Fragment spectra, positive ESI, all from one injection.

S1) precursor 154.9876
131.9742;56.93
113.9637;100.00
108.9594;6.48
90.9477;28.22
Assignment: Likely inorganic or metal-containing ion. Eluted at 319 s.

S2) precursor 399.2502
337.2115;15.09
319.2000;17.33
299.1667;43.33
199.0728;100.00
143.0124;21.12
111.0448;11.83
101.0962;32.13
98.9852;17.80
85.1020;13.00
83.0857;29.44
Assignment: [M+H]+ of C18H39O7P, probably Tri(butoxyethyl)phosphate, CCCCOCCOP(=O)(OCCOCCCC)OCCOCCCC. Eluted at 317 s.
Chance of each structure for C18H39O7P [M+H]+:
  Tri(butoxyethyl)phosphate, CCCCOCCOP(=O)(OCCOCCCC)OCCOCCCC, p=0.73
  tris(6-hydroxyhexyl) phosphate, O=P(OCCCCCCO)(OCCCCCCO)OCCCCCCO, p=0.04
  none of these, p=0.23
Assigned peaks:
  83.0857 C6H11+
  85.1020 C6H13+
  101.0962 C6H13O+ (piece *CCOCCCC)
  111.0448 C6H7O2+
  199.0728 C6H16O5P+

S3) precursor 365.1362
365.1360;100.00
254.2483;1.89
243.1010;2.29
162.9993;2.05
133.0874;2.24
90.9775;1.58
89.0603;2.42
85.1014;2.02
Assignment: [M+Na]+ of C20H22O5; a weak lead is Di(propylene glycol) dibenzoate, CC(COCC(C)OC(=O)c1ccccc1)OC(=O)c1ccccc1 or something close to it. Another ion of the same compound would help confirm this. Eluted at 317 s.
Assigned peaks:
  85.1014 C6H13+
  162.9993 C6H4NaO4+
  243.1010 C15H15O3+
  365.1360 C20H22NaO5+ precursor

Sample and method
Organism: Zea mays with Bacillus subtilis
Acquired on: Q-Exactive
Preparation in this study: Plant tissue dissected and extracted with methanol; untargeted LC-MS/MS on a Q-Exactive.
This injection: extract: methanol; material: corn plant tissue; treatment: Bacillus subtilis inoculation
Project: Corn-Bacillus Interaction V
Accession: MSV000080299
